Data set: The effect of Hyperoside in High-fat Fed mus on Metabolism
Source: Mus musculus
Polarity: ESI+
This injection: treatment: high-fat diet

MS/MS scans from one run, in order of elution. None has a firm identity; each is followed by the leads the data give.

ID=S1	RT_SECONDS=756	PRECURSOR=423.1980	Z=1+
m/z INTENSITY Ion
81.0703 7 C6H9+
95.0858 10 C7H11+
109.1013 9 C8H13+
114.0914 19
115.0868 10
131.1177 19
156.0768 9
157.0970 16
229.1946 8 C17H25+ loss of C3H7NaO8
257.1897 19 C18H25O+ loss of C2H7NaO7
369.2417 8
387.3000 7
405.3113 13
423.1979 100 precursor
Result: Tentative composition C20H32NaO8+.

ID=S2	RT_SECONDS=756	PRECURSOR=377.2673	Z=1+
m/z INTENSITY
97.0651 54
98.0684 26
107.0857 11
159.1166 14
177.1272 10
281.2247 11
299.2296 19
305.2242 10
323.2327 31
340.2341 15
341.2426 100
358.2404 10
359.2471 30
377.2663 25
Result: C23H37O4+; most likely C23H36O4 as [M+H]+. No structure assigned.

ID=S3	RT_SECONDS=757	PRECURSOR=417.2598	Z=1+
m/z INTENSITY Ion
97.0651 80 C6H9O+
177.1273 17 C12H17O+
297.2204 15 C21H29O+ loss of C2H9NaO4
298.2238 20
321.2206 16 C23H29O+ loss of H9NaO4
322.2238 23
339.2310 56 C23H31O2+ loss of H7NaO3
340.2346 71
357.2389 35 C21H34NaO3+ loss of C2H4O2
358.2440 46
375.2516 64 C21H36NaO4+ loss of C2H2O
376.2553 83
399.2500 36 C23H36NaO4+ loss of H2O
417.2613 100 precursor
Result: Tentative composition C23H38NaO5+.

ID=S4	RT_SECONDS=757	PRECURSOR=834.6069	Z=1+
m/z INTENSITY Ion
86.0968 7
146.9817 9
159.1167 6 C12H15+
161.1324 4 C12H17+
184.0730 3
264.2673 3
319.2419 4
337.2518 12 C24H33O+
355.2623 100 C24H35O2+
356.2654 4
373.2731 56 C24H37O3+
391.2828 5
427.2442 6
651.5882 3
Result: Tentative composition C48H84NO10+.

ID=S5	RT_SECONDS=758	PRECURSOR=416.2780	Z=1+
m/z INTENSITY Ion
97.0651 59 C6H9O+
109.0648 6 C7H9O+
125.0598 5 C7H9O2+
163.1115 6 C11H15O+
175.1116 5 C12H15O+
177.1272 13 C12H17O+
261.1845 5 C17H25O2+ loss of C8H13NO2
295.2054 5 C21H27O+ loss of C4H11NO3
297.2207 24 C21H29O+ loss of C4H9NO3
311.2356 5
321.2206 25 C23H29O+ loss of C2H9NO3
339.2311 77 C23H31O2+ loss of C2H7NO2
357.2410 51
375.2520 100 C23H35O4+ loss of C2H3N
Result: Tentative composition C25H38NO4+.

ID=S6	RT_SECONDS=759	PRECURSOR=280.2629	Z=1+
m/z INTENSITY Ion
55.0549 4 C4H7+
56.0502 9 C3H6N+
67.0549 6 C5H7+
69.0705 7 C5H9+
81.0704 10 C6H9+ loss of C12H25NO
83.0860 6 C6H11+ loss of C12H23NO
93.0702 4 C7H9+ loss of C11H25NO
95.0859 12 C7H11+ loss of C11H23NO
109.1014 6 C8H13+ loss of C10H21NO
121.1012 4 C9H13+ loss of C9H21NO
150.0265 4
250.2525 15 C17H32N+ loss of CH2O
262.2525 13 C18H32N+ loss of H2O
280.2632 100 precursor
Result: Tentatively the lipid SPB 18:2;O2 (C18H35NO2, [M+H-H2O]+).

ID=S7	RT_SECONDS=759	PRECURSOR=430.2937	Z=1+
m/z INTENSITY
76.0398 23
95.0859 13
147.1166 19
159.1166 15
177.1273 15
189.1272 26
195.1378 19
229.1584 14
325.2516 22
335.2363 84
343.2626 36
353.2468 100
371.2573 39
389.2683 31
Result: Tentative formulas, best first: C26H40NO4+ 0.83. Under C26H40NO4+: peaks explained: 389.2683 C24H37O4+, 371.2573 C24H35O3+, 353.2468 C24H33O2+, 343.2626 C23H35O2+, 335.2363 C24H31O+, 325.2516 C23H33O+, 229.1584 C16H21O+, 195.1378 C12H19O2+, 189.1272 C13H17O+, 177.1273 C12H17O+, 159.1166 C12H15+, 147.1166 C11H15+, 95.0859 C7H11+, 76.0398 C2H6NO2+. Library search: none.

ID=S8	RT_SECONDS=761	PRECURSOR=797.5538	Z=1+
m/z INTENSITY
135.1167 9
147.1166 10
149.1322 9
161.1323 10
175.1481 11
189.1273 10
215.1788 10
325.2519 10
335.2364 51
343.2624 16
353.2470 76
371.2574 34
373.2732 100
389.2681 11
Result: Small ions: 161.1323 C12H17+, 149.1322 C11H17+, 147.1166 C11H15+, 135.1167 C10H15+. Formula: undetermined. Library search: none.

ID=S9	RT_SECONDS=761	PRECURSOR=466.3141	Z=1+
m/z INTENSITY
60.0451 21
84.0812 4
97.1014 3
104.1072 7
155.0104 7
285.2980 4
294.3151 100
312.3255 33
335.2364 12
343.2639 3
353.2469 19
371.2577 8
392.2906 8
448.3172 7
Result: Small ions: 104.1072 C5H14NO+. Tentative formulas, best first: C26H44NO6+ 0.29. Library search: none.

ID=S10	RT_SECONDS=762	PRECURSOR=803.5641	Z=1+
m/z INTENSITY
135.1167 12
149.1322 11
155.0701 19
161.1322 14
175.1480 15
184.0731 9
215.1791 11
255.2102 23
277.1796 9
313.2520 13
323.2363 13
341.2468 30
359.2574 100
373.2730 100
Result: Small ions: 161.1322 C12H17+, 155.0701 C8H11O3+, 149.1322 C11H17+, 135.1167 C10H15+. Formula: undetermined. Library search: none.

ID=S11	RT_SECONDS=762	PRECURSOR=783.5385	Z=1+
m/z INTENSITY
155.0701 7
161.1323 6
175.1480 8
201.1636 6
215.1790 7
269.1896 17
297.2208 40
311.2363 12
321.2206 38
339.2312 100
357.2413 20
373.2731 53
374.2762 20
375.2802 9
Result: Small ions: 161.1323 C12H17+, 155.0701 C8H11O3+. Formula: undetermined. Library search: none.

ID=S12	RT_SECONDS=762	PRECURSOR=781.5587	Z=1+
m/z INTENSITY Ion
135.1166 9 C10H15+
147.1166 8 C11H15+
149.1323 10 C11H17+
155.0700 13 C8H11O3+
161.1322 12 C12H17+
163.1479 7 C12H19+
175.1479 12 C13H19+
189.1635 8 C14H21+
201.1634 13 C15H21+
211.1324 7 C12H19O3+
215.1791 15 C16H23+
263.1636 12 C16H23O3+
291.1949 10 C18H27O3+
373.2731 100 C24H37O3+
Result: Tentative composition C48H77O8+.

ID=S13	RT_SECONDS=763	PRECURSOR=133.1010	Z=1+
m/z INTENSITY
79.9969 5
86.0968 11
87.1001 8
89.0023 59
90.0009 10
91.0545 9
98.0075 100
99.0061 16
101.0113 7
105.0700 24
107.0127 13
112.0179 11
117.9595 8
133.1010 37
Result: Neutral losses: C2H4 to 105.0700. Small ions: 105.0700 C8H9+, 91.0545 C7H7+. Formula: undetermined. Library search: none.

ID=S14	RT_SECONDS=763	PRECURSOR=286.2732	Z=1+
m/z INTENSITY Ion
56.0502 8 C3H6N+
57.0706 3
67.0546 4
69.0704 4 C5H9+
81.0703 6 C6H9+
83.0859 5 C6H11+
93.0702 4
95.0858 7 C7H11+ loss of C10H25NO2
97.1014 4
109.1013 4 C8H13+ loss of C9H23NO2
121.1012 4
238.2524 23 C16H32N+ loss of CH4O2
250.2524 15 C17H32N+ loss of 2 H2O
268.2630 100 C17H34NO+ loss of H2O
Result: C17H36NO2+; most likely C17H35NO2 as [M+H]+. No structure assigned. Likely class: Organooxygen compounds.

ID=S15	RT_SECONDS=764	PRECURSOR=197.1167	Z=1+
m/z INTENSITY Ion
81.0703 17 C6H9+ loss of C5H8O3
93.0702 19 C7H9+ loss of C4H8O3
95.0858 19 C7H11+ loss of C4H6O3
107.0857 73 C8H11+ loss of C3H6O3
109.1013 56 C8H13+ loss of C3H4O3
115.9643 17
119.0857 15 C9H11+ loss of C2H6O3
121.1012 24 C9H13+ loss of C2H4O3
125.0961 15 C8H13O+ loss of C3H4O2
133.1011 100 C10H13+ loss of CH2O2 + H2O
151.1115 48 C10H15O+ loss of CH2O2
161.0959 38 C11H13O+ loss of 2 H2O
179.1064 60 C11H15O2+ loss of H2O
197.1166 37 precursor
Result: Likely Loliolide, CC1(C)CC(O)CC2(C)OC(=O)C=C12 (C11H16O3, [M+H]+).
Chance of each structure for C11H16O3 [M+H]+: Loliolide, CC1(C)CC(O)CC2(C)OC(=O)C=C12, p=70% | 9-ethyl-8-hydroxy-4-oxatricyclo[5.2.1.02,6]decan-3-one, CCC1C(O)C2CC1C1C(=O)OCC21, p=5% | 8-ethyl-9-hydroxy-4-oxatricyclo[5.2.1.02,6]decan-3-one, CCC1C(O)C2CC1C1COC(=O)C21, p=4% | 8-hydroxy-5,5-dimethyl-4-oxatricyclo[5.2.1.02,6]decan-3-one, CC1(C)OC(=O)C2C3CC(O)C(C3)C21, p=4% | none of these, p=17%

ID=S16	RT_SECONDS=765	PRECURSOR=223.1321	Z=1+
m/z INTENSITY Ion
93.0703 40 C7H9+ loss of C6H10O3
95.0860 35 C7H11+ loss of C6H8O3
107.0858 56 C8H11+ loss of C5H8O3
133.1012 53 C10H13+ loss of C3H6O3
135.1167 57 C10H15+ loss of C3H4O3
155.9745 76
156.9826 34
158.9722 37
159.1167 100 C12H15+ loss of CH2O2 + H2O
159.9689 82
177.9563 68
200.9721 85
205.1222 44 C13H17O2+ loss of H2O
223.1328 34 precursor
Result: Tentative composition C13H19O3+. The call may need more than this one scan.

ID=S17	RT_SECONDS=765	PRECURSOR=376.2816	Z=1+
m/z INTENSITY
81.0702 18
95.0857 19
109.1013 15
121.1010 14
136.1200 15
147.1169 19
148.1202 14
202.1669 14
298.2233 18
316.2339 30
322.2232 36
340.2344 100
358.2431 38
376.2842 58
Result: Small ions: 147.1169 C11H15+, 121.1010 C9H13+, 109.1013 C8H13+, 95.0857 C7H11+, 81.0702 C6H9+. Formula: undetermined. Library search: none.

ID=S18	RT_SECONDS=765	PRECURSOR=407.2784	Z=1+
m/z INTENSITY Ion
81.0703 33 C6H9+
95.0858 44 C7H11+
107.0856 29 C8H11+
119.0856 25 C9H11+
121.1013 28 C9H13+
129.0659 46
130.0499 84
135.1166 24 C10H15+
147.0762 49
159.1166 31 C12H15+
187.1479 27 C14H19+
335.2360 57 C24H31O+ loss of H8O4
353.2470 100 C24H33O2+ loss of 3 H2O
371.2567 37
Result: C24H39O5+; most likely C24H38O5 as [M+H]+. No structure assigned. Likely class: Steroids and steroid derivatives.

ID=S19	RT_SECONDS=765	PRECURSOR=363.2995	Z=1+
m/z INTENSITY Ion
70.0657 16 C4H8N+
72.0813 38 C4H10N+
93.0702 19 C7H9+
95.0858 11 C7H11+
121.1012 12 C9H13+
131.0854 14 C10H11+
173.0957 20 C12H13O+ loss of C10H26N2O
229.1949 14 C17H25+ loss of C5H14N2O2
247.2057 11 C17H27O+ loss of C5H12N2O
257.1896 100
274.2163 12 C18H28NO+ loss of C4H11NO
328.2628 35 C22H34NO+ loss of H2O + NH3
346.2737 20 C22H36NO2+ loss of NH3
363.3026 18 precursor
Result: Tentative composition C22H39N2O2+.

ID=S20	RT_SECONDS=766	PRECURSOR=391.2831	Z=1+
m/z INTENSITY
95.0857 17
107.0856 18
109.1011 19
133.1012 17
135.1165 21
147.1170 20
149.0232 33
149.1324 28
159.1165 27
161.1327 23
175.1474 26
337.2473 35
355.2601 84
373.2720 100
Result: Small ions: 161.1327 C12H17+, 159.1165 C12H15+, 149.1324 C11H17+, 147.1170 C11H15+, 135.1165 C10H15+, 133.1012 C10H13+, 109.1011 C8H13+, 107.0856 C8H11+, 95.0857 C7H11+. Formula: undetermined. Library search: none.

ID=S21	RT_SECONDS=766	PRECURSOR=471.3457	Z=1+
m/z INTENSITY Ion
95.0859 49 C7H11+
109.1013 29 C8H13+
121.1011 34 C9H13+
149.1321 27 C11H17+
159.1164 32 C12H15+
161.1324 29 C12H17+
173.1323 35 C13H17+
175.1478 35 C13H19+
187.1479 50 C14H19+
189.1636 35 C14H21+
201.1637 39 C15H21+
407.2918 28
430.2638 80
431.2763 100
Result: Ion formula C30H47O4+; adduct and structure open. Likely class: Prenol lipids.

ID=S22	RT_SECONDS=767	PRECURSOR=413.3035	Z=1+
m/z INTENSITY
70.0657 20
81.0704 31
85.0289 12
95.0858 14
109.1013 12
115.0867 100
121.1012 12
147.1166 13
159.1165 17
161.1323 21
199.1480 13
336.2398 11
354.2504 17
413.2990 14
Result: Small ions: 161.1323 C12H17+, 159.1165 C12H15+, 147.1166 C11H15+, 121.1012 C9H13+, 115.0867 C5H11N2O+, 109.1013 C8H13+, 95.0858 C7H11+, 85.0289 C4H5O2+, 81.0704 C6H9+. Formula: undetermined. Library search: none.

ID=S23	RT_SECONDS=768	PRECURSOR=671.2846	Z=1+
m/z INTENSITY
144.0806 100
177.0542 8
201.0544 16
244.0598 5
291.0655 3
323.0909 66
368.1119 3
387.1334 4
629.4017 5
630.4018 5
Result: Small ions: 144.0806 C10H10N+. Tentative formulas, best first: C40H39N4O6+ 0.09. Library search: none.

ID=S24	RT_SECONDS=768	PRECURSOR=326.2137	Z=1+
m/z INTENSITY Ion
67.0548 8 C5H7+
69.0705 20 C5H9+ (piece *CC=C(C)C)
81.0703 100 C6H9+
93.0702 13 C7H9+
95.0858 49 C7H11+
97.1015 6 C7H13+
107.0857 17 C8H11+
109.1013 36 C8H13+
121.1012 33 C9H13+
122.0270 48 C3H8NO2S+
123.1168 24 C9H15+ (piece *C=C(C)CCC=C(C)C)
135.1167 20 C10H15+ loss of C8H17NO2S
137.1324 15 C10H17+ (piece *CC=C(C)CCC=C(C)C)
149.1323 40 C11H17+ loss of C7H15NO2S
Result: Likely S-farnesylcysteine, CC(C)=CCCC(C)=CCCC(C)=CCSCC(N)C(=O)O (C18H31NO2S, [M+H]+). Likely class: Prenol lipids.
Chance of each structure for C18H31NO2S [M+H]+: S-farnesylcysteine, CC(C)=CCCC(C)=CCCC(C)=CCSCC(N)C(=O)O, p=70% | CC(C)=CCCC(C)=CCCC(C)=CCNC(CS)C(=O)O, p=8% | none of these, p=22%

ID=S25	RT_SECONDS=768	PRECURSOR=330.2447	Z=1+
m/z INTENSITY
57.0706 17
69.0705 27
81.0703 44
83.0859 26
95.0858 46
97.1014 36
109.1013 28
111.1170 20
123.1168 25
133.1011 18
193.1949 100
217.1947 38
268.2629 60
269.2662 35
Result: Tentative formulas, best first: C18H36NO2S+ 0.67. The first would be C18H35NO2S as [M+H]+. Under C18H36NO2S+: fragment formulas: 268.2629 C17H34NO+, 217.1947 C16H25+, 193.1949 C14H25+, 133.1011 C10H13+, 123.1168 C9H15+, 111.1170 C8H15+, 109.1013 C8H13+, 97.1014 C7H13+, 95.0858 C7H11+, 83.0859 C6H11+, 81.0703 C6H9+, 69.0705 C5H9+, 57.0706 C4H9+. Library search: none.

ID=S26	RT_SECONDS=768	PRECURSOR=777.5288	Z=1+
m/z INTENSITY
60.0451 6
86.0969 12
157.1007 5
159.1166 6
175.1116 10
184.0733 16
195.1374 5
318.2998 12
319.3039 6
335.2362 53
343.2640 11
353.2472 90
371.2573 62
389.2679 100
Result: Possibly a dimer of the ion at 389.2679. Small ions: 159.1166 C12H15+, 157.1007 C12H13+, 86.0969 C5H12N+. Formula: undetermined. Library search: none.

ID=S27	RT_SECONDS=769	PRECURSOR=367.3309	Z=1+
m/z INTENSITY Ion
72.0813 39 C4H10N+
81.0704 3
95.0857 4 C7H11+
98.0603 2
109.1015 3
135.1169 3
332.2942 5 C22H38NO+ loss of H2O + NH3
350.3046 100 C22H40NO2+ loss of NH3
351.3081 3
367.3313 45 precursor
Result: Tentatively the lipid FA 18:2;O amide of putrescine (C22H42N2O2, [M+H]+).

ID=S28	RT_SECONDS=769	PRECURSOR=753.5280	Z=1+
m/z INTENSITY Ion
159.1169 3
161.1321 2
173.1323 2
231.1378 2
233.1532 2
281.2262 5 C21H29+
295.2409 3
299.2364 30 C21H31O+
305.2258 4 C23H29+
313.2517 5 C22H33O+
323.2363 25 C23H31O+
341.2469 100 C23H33O2+
342.2505 2
359.2573 31 C23H35O3+
Result: Tentative composition C46H73O8+.

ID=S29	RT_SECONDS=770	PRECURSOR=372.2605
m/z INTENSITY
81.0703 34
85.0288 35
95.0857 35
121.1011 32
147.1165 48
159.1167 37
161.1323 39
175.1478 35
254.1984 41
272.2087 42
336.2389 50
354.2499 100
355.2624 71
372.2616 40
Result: Neutral losses: H2O to 354.2499. Small ions: 161.1323 C12H17+, 159.1167 C12H15+, 147.1165 C11H15+, 121.1011 C9H13+, 95.0857 C7H11+, 85.0288 C4H5O2+, 81.0703 C6H9+. Formula: undetermined. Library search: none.
